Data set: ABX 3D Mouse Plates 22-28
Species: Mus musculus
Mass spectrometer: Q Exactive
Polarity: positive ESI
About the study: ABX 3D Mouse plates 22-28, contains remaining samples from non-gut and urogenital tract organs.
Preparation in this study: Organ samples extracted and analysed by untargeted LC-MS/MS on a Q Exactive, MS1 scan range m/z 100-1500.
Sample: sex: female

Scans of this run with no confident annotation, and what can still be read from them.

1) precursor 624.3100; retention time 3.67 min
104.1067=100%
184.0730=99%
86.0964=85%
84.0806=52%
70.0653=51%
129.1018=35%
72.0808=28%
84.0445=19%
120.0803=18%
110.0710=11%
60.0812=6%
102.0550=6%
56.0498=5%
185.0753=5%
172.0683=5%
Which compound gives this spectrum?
Best ion formula, uncertain: C28H51NO12P+. Confidence 0.67.
Peaks:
  56.0498 C3H6N+
  60.0812 C3H10N+
  70.0653 C4H8N+
  72.0808 C4H10N+
  84.0445 C4H6NO+
  84.0806 C5H10N+
  86.0964 C5H12N+
  102.0550 C4H8NO2+
  104.1067 C5H14NO+
  120.0803 C8H10N+
  184.0730 C5H15NO4P+

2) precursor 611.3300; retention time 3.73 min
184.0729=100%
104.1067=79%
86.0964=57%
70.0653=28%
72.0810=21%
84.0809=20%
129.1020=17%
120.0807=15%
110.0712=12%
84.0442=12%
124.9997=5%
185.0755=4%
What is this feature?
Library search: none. Formula: undetermined. Small ions: 129.1020 C6H13N2O+, 120.0807 C8H10N+, 110.0712 C5H8N3+, 104.1067 C5H14NO+, 86.0964 C5H12N+, 84.0809 C5H10N+, 84.0442 C4H6NO+, 72.0810 C4H10N+, 70.0653 C4H8N+. Possible markers: 104.1067 (choline), 84.0809 (lysine or pipecolate immonium), 70.0653 (proline immonium).

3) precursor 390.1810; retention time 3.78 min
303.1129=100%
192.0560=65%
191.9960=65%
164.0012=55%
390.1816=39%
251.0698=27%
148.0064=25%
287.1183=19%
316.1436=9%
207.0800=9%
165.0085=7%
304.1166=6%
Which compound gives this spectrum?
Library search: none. Formula candidates: C20H25FN3O4+ 0.08.

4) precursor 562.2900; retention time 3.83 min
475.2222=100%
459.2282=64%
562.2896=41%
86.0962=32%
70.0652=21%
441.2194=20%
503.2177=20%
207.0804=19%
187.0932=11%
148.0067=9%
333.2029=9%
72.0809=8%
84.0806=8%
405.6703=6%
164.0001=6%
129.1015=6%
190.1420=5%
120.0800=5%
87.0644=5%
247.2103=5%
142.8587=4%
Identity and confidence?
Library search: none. Formula: undetermined. Neutral losses: C3H9N to 503.2177. Small ions: 86.0962 C5H12N+, 84.0806 C5H10N+, 72.0809 C4H10N+, 70.0652 C4H8N+. Possible markers: 86.0962 (leucine or isoleucine immonium), 70.0652 (proline immonium).

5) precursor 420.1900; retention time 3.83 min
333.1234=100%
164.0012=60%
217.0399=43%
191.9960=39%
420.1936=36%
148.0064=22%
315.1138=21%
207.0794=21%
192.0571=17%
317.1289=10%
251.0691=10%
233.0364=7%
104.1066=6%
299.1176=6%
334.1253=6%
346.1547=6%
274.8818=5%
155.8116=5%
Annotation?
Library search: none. Formula candidates: C21H27FN3O5+ 0.77. Top candidate: [M+H]+ of C21H26FN3O5. Assuming C21H27FN3O5+: fragment formulas: 333.1234 C17H18FN2O4+, 315.1138 C17H16FN2O3+, 207.0794 C15H11O+, 192.0571 C9H7FN3O+, 104.1066 C5H14NO+.

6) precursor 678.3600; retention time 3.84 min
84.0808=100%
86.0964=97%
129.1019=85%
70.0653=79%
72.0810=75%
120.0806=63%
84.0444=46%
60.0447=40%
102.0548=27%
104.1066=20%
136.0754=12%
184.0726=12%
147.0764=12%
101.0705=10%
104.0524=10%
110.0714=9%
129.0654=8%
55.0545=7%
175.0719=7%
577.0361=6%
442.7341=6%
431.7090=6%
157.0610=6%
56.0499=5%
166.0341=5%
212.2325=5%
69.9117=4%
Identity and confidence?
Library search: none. Formula: undetermined. Small ions: 157.0610 C6H9N2O3+, 147.0764 C5H11N2O3+, 136.0754 C8H10NO+, 129.1019 C6H13N2O+, 129.0654 C5H9N2O2+, 120.0806 C8H10N+, 104.1066 C5H14NO+, 102.0548 C4H8NO2+, 101.0705 C4H9N2O+, 86.0964 C5H12N+, 84.0808 C5H10N+, 84.0444 C4H6NO+, 72.0810 C4H10N+, 70.0653 C4H8N+, 60.0447 C2H6NO+, 56.0499 C3H6N+, 55.0545 C4H7+. Possible markers: 120.0806 (phenylalanine immonium), 104.1066 (choline), 84.0808 (lysine or pipecolate immonium).

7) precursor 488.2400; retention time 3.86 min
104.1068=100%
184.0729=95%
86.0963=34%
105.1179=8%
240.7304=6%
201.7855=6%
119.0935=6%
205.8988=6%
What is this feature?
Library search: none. Formula candidates: C23H39NO8P+ 0.39. Small ions: 104.1068 C5H14NO+, 86.0963 C5H12N+. Possible markers: 104.1068 (choline).

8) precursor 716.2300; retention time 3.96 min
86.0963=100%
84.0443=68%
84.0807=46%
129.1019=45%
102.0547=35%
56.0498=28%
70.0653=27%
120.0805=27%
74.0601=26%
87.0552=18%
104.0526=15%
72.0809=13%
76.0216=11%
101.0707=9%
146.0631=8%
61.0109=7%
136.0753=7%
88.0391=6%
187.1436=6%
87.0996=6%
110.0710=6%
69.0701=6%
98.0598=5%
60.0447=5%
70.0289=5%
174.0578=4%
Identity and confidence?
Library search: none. Formula: undetermined. Small ions: 136.0753 C8H10NO+, 129.1019 C6H13N2O+, 120.0805 C8H10N+, 110.0710 C5H8N3+, 102.0547 C4H8NO2+, 101.0707 C4H9N2O+, 98.0598 C5H8NO+, 88.0391 C3H6NO2+, 87.0552 C3H7N2O+, 86.0963 C5H12N+, 84.0807 C5H10N+, 84.0443 C4H6NO+, 74.0601 C3H8NO+, 72.0809 C4H10N+, 70.0653 C4H8N+, 69.0701 C5H9+, 56.0498 C3H6N+. Possible markers: 120.0805 (phenylalanine immonium), 86.0963 (leucine or isoleucine immonium), 84.0807 (lysine or pipecolate immonium).

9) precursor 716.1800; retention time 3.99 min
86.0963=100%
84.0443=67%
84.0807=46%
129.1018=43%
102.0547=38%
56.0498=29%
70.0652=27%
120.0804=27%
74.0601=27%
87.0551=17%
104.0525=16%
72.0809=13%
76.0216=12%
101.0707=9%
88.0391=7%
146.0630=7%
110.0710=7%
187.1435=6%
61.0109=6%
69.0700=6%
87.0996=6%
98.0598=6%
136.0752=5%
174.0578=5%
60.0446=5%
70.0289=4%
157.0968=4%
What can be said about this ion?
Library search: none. Formula: undetermined. Small ions: 136.0752 C8H10NO+, 129.1018 C6H13N2O+, 120.0804 C8H10N+, 110.0710 C5H8N3+, 102.0547 C4H8NO2+, 101.0707 C4H9N2O+, 98.0598 C5H8NO+, 88.0391 C3H6NO2+, 87.0551 C3H7N2O+, 86.0963 C5H12N+, 84.0807 C5H10N+, 84.0443 C4H6NO+, 74.0601 C3H8NO+, 72.0809 C4H10N+, 70.0652 C4H8N+, 69.0700 C5H9+, 56.0498 C3H6N+. Possible markers: 120.0804 (phenylalanine immonium), 86.0963 (leucine or isoleucine immonium), 84.0807 (lysine or pipecolate immonium).

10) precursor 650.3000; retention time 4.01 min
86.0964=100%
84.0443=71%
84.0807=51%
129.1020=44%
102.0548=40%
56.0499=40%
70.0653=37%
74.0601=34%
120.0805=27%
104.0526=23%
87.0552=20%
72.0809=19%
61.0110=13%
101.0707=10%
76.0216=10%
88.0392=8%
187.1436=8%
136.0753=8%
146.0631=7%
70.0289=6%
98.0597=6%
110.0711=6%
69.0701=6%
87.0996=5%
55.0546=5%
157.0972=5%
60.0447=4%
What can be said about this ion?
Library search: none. Formula: undetermined. Small ions: 136.0753 C8H10NO+, 129.1020 C6H13N2O+, 120.0805 C8H10N+, 110.0711 C5H8N3+, 102.0548 C4H8NO2+, 101.0707 C4H9N2O+, 98.0597 C5H8NO+, 88.0392 C3H6NO2+, 87.0552 C3H7N2O+, 86.0964 C5H12N+, 84.0807 C5H10N+, 84.0443 C4H6NO+, 74.0601 C3H8NO+, 72.0809 C4H10N+, 70.0653 C4H8N+, 70.0289 C3H4NO+, 69.0701 C5H9+, 56.0499 C3H6N+. Possible markers: 120.0805 (phenylalanine immonium), 86.0964 (leucine or isoleucine immonium), 84.0807 (lysine or pipecolate immonium).

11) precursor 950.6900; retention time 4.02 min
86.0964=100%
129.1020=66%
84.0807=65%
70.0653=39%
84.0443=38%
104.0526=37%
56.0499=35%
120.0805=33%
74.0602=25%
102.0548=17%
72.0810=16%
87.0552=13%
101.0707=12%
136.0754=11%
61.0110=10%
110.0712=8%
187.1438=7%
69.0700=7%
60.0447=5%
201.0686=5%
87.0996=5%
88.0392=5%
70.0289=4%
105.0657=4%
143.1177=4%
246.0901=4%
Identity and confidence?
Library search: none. Formula: undetermined. Small ions: 136.0754 C8H10NO+, 129.1020 C6H13N2O+, 120.0805 C8H10N+, 110.0712 C5H8N3+, 102.0548 C4H8NO2+, 101.0707 C4H9N2O+, 87.0552 C3H7N2O+, 86.0964 C5H12N+, 84.0807 C5H10N+, 84.0443 C4H6NO+, 74.0602 C3H8NO+, 72.0810 C4H10N+, 70.0653 C4H8N+, 69.0700 C5H9+, 60.0447 C2H6NO+, 56.0499 C3H6N+. Possible markers: 120.0805 (phenylalanine immonium), 86.0964 (leucine or isoleucine immonium), 84.0807 (lysine or pipecolate immonium).

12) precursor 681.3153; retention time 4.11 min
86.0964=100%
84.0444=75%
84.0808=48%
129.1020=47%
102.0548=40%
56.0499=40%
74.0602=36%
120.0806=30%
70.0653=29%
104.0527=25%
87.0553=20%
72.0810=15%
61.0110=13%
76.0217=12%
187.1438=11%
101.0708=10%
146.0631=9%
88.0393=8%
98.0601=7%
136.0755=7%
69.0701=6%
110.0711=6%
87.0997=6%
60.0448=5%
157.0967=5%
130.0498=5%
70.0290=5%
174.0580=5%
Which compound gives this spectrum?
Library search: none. Formula: undetermined. Small ions: 157.0967 C7H13N2O2+, 136.0755 C8H10NO+, 130.0498 C5H8NO3+, 129.1020 C6H13N2O+, 120.0806 C8H10N+, 110.0711 C5H8N3+, 102.0548 C4H8NO2+, 101.0708 C4H9N2O+, 98.0601 C5H8NO+, 88.0393 C3H6NO2+, 87.0553 C3H7N2O+, 86.0964 C5H12N+, 84.0808 C5H10N+, 84.0444 C4H6NO+, 74.0602 C3H8NO+, 72.0810 C4H10N+, 70.0653 C4H8N+, 70.0290 C3H4NO+, 69.0701 C5H9+, 60.0448 C2H6NO+, 56.0499 C3H6N+. Possible markers: 120.0806 (phenylalanine immonium), 86.0964 (leucine or isoleucine immonium), 84.0808 (lysine or pipecolate immonium).

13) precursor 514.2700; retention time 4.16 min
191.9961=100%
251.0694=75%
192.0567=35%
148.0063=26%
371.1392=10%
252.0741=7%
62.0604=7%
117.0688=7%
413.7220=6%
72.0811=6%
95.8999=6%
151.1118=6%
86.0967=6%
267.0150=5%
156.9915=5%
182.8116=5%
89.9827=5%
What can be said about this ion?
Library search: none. Formula candidates: C28H37FN3O5+ 0.09. Small ions: 151.1118 C10H15O+, 86.0967 C5H12N+, 72.0811 C4H10N+, 62.0604 C2H8NO+.

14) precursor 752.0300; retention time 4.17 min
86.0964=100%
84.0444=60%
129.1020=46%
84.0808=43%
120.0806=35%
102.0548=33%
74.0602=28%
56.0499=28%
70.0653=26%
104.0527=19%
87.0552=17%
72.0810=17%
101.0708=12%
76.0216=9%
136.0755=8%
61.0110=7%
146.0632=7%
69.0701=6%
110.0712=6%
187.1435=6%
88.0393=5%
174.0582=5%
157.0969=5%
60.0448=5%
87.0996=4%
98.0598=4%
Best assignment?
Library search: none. Formula: undetermined. Small ions: 157.0969 C7H13N2O2+, 136.0755 C8H10NO+, 129.1020 C6H13N2O+, 120.0806 C8H10N+, 110.0712 C5H8N3+, 102.0548 C4H8NO2+, 101.0708 C4H9N2O+, 88.0393 C3H6NO2+, 87.0552 C3H7N2O+, 86.0964 C5H12N+, 84.0808 C5H10N+, 84.0444 C4H6NO+, 74.0602 C3H8NO+, 72.0810 C4H10N+, 70.0653 C4H8N+, 69.0701 C5H9+, 56.0499 C3H6N+. Possible markers: 120.0806 (phenylalanine immonium), 86.0964 (leucine or isoleucine immonium), 84.0808 (lysine or pipecolate immonium).

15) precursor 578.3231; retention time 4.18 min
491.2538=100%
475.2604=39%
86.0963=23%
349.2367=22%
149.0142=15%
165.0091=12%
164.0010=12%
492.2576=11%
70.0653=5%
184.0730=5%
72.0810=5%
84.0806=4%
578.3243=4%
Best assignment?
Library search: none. Formula: undetermined. Small ions: 86.0963 C5H12N+, 72.0810 C4H10N+, 70.0653 C4H8N+.

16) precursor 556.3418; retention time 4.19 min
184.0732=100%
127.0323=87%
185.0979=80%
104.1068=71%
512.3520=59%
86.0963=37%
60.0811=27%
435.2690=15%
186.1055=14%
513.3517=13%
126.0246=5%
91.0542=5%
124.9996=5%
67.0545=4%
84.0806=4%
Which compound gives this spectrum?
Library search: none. Formula: undetermined. Neutral losses: CO2 to 512.3520. Small ions: 104.1068 C5H14NO+, 86.0963 C5H12N+, 60.0811 C3H10N+. Possible markers: 104.1068 (choline).
